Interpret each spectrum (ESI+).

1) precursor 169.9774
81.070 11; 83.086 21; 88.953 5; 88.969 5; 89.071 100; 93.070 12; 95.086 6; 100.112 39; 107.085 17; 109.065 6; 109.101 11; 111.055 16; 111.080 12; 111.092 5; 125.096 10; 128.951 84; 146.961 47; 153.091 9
Not annotated. It comes off at 2.2 min.

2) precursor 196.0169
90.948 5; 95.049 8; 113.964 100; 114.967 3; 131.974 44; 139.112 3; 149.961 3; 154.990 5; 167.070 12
Probably not a sample metabolite as such: iron adduct ion, FeC6H10N3O+. (p = 0.83). It comes off at 2.2 min.

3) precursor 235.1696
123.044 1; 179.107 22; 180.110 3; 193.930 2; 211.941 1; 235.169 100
Likely 3,5-Ditert-butyl-4-hydroxybenzaldehyde, CC(C)(C)c1cc(C=O)cc(C(C)(C)C)c1O (C15H22O2, [M+H]+). (p = 0.74). It comes off at 2.2 min.
Fragment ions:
- 123.044 C7H7O2+
- 179.107 C11H15O2+ (*c1cc(C=O)cc(C(C)(C)C)c1O)
- 235.169 precursor
Possible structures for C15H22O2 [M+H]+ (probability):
- 3,5-Ditert-butyl-4-hydroxybenzaldehyde, CC(C)(C)c1cc(C=O)cc(C(C)(C)C)c1O 74%
- 3,5-Di-tert-butylsalicylaldehyde, CC(C)(C)c1cc(C=O)c(O)c(C(C)(C)C)c1 5%
- not listed 21%

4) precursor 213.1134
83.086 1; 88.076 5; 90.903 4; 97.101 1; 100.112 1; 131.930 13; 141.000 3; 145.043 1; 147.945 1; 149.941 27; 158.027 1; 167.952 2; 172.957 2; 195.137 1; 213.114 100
Reads as inorganic or metal-containing ion. (p = 0.80). It comes off at 2.2 min.

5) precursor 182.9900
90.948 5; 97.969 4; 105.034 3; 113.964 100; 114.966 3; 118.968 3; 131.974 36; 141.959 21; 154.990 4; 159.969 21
Reads as inorganic or metal-containing ion. (p = 0.80). It comes off at 2.3 min.

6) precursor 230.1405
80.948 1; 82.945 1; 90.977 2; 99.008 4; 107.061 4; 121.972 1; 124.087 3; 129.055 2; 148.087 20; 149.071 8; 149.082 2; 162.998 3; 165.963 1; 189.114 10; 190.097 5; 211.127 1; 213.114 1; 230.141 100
Ion formula probably C12H16N5+. Class: Diazines. (p = 0.81). It comes off at 2.3 min.
Fragment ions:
- 107.061 C6H7N2+
- 124.087 C6H10N3+
- 148.087 C8H10N3+ (loss of C4H6N2)
- 149.082 C7H9N4+ (loss of C5H7N)
- 189.114 C10H13N4+ (loss of C2H3N)
- 213.114 C12H13N4+ (loss of NH3)
- 230.141 precursor

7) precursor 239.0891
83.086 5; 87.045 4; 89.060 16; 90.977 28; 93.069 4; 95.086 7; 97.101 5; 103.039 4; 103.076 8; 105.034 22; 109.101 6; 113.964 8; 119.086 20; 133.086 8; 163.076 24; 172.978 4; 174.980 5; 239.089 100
Ion formula probably C10H16NaO5+. Another ion of the same compound would help confirm this. (p = 0.76). It comes off at 2.3 min.
Fragment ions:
- 83.086 C6H11+
- 87.045 C4H7O2+
- 89.060 C4H9O2+
- 93.069 C7H9+
- 95.086 C7H11+
- 97.101 C7H13+
- 103.039 C4H7O3+
- 103.076 C5H11O2+
- 105.034 C7H5O+
- 109.101 C8H13+
- 119.086 C9H11+
- 133.086 C6H13O3+
- 163.076 C10H11O2+ (loss of H5NaO3)
- 239.089 precursor

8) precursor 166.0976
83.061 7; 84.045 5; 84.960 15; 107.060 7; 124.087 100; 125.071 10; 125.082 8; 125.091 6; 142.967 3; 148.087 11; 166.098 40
Likely formula C8H11N3O ([M+H]+, ion C8H12N3O+). (p = 0.87). It comes off at 2.3 min.
Fragment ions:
- 83.061 C4H7N2+ (loss of C4H5NO)
- 84.045 C4H6NO+ (loss of C4H6N2)
- 107.060 C6H7N2+ (loss of C2H5NO)
- 124.087 C6H10N3+ (loss of C2H2O)
- 125.071 C6H9N2O+ (loss of C2H3N)
- 148.087 C8H10N3+ (loss of H2O)
- 166.098 precursor
Possible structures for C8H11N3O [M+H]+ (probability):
- N-(2,5-dimethylpyrimidin-4-yl)acetamide, CC(=O)Nc1nc(C)ncc1C (in silico) 9%
- CC(=O)Nc1cnc(C)nc1C (in silico) 4%
- CC(=O)Nc1nc(C)cnc1C (in silico) 4%
- not listed 83%

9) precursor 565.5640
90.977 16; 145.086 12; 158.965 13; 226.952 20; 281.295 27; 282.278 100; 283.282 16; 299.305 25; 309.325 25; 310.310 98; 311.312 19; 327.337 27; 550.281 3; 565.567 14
[M+H]+ of C36H72N2O2; a weak lead is N-[2-(hexadecanoylamino)ethyl]octadecanamide, CCCCCCCCCCCCCCCCCC(=O)NCCNC(=O)CCCCCCCCCCCCCCC or something close to it. (p = 0.52). It comes off at 2.3 min.
Fragment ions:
- 281.295 C18H37N2+
- 282.278 C18H36NO+
- 299.305 C18H39N2O+
- 309.325 C20H41N2+
- 310.310 C20H40NO+
- 327.337 C20H43N2O+
- 565.567 precursor
Possible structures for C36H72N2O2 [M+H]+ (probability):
- N-[2-(hexadecanoylamino)ethyl]octadecanamide, CCCCCCCCCCCCCCCCCC(=O)NCCNC(=O)CCCCCCCCCCCCCCC 42%
- not listed 58%

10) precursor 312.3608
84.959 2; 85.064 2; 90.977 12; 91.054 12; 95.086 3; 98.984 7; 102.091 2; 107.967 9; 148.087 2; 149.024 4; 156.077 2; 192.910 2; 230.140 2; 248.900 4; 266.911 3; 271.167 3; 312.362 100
Ion formula probably C21H46N+. A better scan would help confirm this. It comes off at 2.3 min.

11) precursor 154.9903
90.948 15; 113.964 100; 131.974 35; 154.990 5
Probably not a sample metabolite as such: iron adduct ion, FeC4H7N2O+. (p = 0.96). It comes off at 2.3 min.

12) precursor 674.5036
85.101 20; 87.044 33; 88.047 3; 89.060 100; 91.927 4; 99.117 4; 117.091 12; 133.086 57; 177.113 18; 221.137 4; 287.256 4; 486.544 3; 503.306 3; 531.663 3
[M+NH4]+ of C33H68O12; a weak lead is CCCCCCCCCCCOCCOCCOCCOCCOCCOCCOCCOCCOCCOCCOCCO or something close to it. (p = 0.60). It comes off at 2.3 min.
Fragment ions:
- 85.101 C6H13+
- 87.044 C4H7O2+
- 89.060 C4H9O2+
- 117.091 C6H13O2+
- 133.086 C6H13O3+
- 177.113 C8H17O4+
Possible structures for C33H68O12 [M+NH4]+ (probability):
- CCCCCCCCCCCOCCOCCOCCOCCOCCOCCOCCOCCOCCOCCOCCO 60%
- not listed 40%

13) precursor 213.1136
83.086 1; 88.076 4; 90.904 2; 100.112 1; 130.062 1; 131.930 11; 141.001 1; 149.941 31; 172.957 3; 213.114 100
Reads as inorganic or metal-containing ion. (p = 0.80). It comes off at 2.3 min.

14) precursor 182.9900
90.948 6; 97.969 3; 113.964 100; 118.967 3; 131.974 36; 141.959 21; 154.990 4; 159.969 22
Reads as inorganic or metal-containing ion. (p = 0.80). It comes off at 2.4 min.

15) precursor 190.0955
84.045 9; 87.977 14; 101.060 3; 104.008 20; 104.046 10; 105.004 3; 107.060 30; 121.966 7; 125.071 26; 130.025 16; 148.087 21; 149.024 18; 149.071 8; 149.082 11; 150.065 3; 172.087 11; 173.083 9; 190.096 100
Unassigned. It comes off at 2.4 min.

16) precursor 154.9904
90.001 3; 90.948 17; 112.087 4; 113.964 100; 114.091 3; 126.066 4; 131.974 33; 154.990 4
Reads as inorganic or metal-containing ion. (p = 0.80). It comes off at 2.4 min.

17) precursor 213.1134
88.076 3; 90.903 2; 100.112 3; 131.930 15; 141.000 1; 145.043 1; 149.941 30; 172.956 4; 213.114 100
Reads as inorganic or metal-containing ion. (p = 0.80). It comes off at 2.4 min.

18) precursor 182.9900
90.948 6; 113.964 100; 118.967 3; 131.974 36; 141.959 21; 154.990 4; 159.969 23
Reads as inorganic or metal-containing ion. (p = 0.80). It comes off at 2.5 min.

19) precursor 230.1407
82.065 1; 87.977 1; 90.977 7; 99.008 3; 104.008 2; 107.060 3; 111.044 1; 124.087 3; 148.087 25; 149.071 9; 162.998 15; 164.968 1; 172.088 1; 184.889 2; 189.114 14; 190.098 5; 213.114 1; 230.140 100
Ion formula probably C12H16N5+. (p = 0.81). It comes off at 2.5 min.
Fragment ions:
- 82.065 C5H8N+
- 107.060 C6H7N2+
- 124.087 C6H10N3+
- 148.087 C8H10N3+ (loss of C4H6N2)
- 172.088 C10H10N3+ (loss of C2H6N2)
- 189.114 C10H13N4+ (loss of C2H3N)
- 213.114 C12H13N4+ (loss of NH3)
- 230.140 precursor

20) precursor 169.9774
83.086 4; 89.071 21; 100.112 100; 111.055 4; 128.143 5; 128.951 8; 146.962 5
No annotation. It comes off at 2.5 min.

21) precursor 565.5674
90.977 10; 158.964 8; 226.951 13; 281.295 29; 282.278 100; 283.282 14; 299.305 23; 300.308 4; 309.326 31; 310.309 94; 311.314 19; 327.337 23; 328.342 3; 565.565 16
[M+H]+ of C36H72N2O2; a weak lead is N-[2-(hexadecanoylamino)ethyl]octadecanamide, CCCCCCCCCCCCCCCCCC(=O)NCCNC(=O)CCCCCCCCCCCCCCC or something close to it. Class: Fatty Acyls. (p = 0.52). It comes off at 2.5 min.
Fragment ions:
- 281.295 C18H37N2+
- 282.278 C18H36NO+
- 299.305 C18H39N2O+
- 309.326 C20H41N2+
- 310.309 C20H40NO+
- 327.337 C20H43N2O+
- 565.565 precursor
Possible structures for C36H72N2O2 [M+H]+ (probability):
- N-[2-(hexadecanoylamino)ethyl]octadecanamide, CCCCCCCCCCCCCCCCCC(=O)NCCNC(=O)CCCCCCCCCCCCCCC 43%
- not listed 57%

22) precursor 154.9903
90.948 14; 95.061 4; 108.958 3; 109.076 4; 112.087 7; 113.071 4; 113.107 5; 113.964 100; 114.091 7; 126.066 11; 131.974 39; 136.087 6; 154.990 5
Reads as inorganic or metal-containing ion. (p = 0.80). It comes off at 2.5 min.

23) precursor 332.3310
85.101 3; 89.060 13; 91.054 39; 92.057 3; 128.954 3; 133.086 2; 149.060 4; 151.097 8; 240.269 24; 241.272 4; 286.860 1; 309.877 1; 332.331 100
[M]+ of C23H42N; probably Benzyl-dimethyl-tetradecylammonium, CCCCCCCCCCCCCC[N+](C)(C)Cc1ccccc1 or a near isomer. Class: Benzene and substituted derivatives. (p = 0.84). It comes off at 2.5 min.
Fragment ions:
- 85.101 C6H13+
- 91.054 C7H7+
- 240.269 C16H34N+ (loss of C7H8)
- 332.331 precursor
Possible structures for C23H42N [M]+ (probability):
- Benzyl-dimethyl-tetradecylammonium, CCCCCCCCCCCCCC[N+](C)(C)Cc1ccccc1 46%
- not listed 54%

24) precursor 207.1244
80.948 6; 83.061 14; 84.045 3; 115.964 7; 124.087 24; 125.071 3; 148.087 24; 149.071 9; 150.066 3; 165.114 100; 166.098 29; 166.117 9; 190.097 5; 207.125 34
Likely formula C10H14N4O ([M+H]+, ion C10H15N4O+). (p = 0.79). It comes off at 2.5 min.
Fragment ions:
- 83.061 C4H7N2+
- 124.087 C6H10N3+ (loss of C4H5NO)
- 148.087 C8H10N3+ (loss of C2H5NO)
- 149.071 C8H9N2O+ (loss of C2H6N2)
- 165.114 C8H13N4+ (loss of C2H2O)
- 166.098 C8H12N3O+ (loss of C2H3N)
- 190.097 C10H12N3O+ (loss of NH3)
- 207.125 precursor

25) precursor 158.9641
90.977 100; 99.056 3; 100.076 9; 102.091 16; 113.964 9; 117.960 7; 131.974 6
Reads as inorganic or metal-containing ion. (p = 0.80). It comes off at 2.5 min.

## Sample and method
Mass spectrometer: Q Exactive
Sample: run type: blank
Title: ONR RatStudy
Tags: Sleep Deprivation
